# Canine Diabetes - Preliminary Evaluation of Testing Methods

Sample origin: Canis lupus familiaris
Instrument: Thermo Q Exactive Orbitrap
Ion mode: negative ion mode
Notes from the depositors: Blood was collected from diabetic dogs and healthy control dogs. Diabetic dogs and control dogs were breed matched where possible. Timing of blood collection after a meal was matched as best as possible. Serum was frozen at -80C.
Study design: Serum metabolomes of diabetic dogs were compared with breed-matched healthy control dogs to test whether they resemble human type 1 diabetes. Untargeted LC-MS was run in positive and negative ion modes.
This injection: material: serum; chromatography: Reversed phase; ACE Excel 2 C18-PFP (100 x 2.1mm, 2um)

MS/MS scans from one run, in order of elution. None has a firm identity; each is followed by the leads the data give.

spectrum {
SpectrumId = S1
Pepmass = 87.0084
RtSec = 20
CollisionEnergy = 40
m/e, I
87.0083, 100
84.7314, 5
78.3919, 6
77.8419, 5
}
Ion formula probably C3H3O3-. This ion alone may not settle the call.

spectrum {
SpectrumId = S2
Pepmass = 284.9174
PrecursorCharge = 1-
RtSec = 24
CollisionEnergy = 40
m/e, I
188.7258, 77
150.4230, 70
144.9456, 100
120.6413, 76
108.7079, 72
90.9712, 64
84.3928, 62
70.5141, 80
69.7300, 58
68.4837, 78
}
Reads as inorganic or metal-containing ion. This scan alone may not settle the call.

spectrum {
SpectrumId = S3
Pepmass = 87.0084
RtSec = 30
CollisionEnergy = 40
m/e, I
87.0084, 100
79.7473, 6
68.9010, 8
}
Ion formula probably C3H3O3-. This ion alone may not settle the call.
